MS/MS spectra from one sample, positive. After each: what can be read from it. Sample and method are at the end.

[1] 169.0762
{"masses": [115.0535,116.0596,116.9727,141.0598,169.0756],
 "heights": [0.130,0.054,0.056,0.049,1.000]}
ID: C11H9N2+; most likely C11H8N2 as [M+H]+. No structure assigned. Eluted at 155 s.

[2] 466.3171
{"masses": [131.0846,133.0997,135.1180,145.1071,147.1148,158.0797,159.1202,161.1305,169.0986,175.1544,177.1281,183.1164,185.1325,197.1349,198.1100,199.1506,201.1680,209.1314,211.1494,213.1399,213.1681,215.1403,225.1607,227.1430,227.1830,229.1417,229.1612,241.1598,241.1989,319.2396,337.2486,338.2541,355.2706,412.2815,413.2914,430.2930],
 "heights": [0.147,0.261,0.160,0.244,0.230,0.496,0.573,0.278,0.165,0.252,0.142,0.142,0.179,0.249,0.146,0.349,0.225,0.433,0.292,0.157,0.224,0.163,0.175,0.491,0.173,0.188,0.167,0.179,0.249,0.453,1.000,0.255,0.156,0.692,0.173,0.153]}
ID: Ion formula C26H44NO6+; adduct and structure open. A better scan would help confirm this. Eluted at 252 s.

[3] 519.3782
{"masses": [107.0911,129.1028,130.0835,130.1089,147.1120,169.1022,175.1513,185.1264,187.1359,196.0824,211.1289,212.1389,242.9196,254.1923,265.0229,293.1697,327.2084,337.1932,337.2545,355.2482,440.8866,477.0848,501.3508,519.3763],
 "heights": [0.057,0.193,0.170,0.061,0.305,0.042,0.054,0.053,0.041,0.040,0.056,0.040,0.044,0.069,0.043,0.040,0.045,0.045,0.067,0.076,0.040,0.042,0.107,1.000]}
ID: Tentative composition C30H51N2O5+. Eluted at 248 s.

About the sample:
Source given for the study: animalia
Acquired on: maXis
Preparation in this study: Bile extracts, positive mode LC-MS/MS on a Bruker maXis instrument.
Method: positive mode LC-MS/MS, maXis
Material: bile
Title: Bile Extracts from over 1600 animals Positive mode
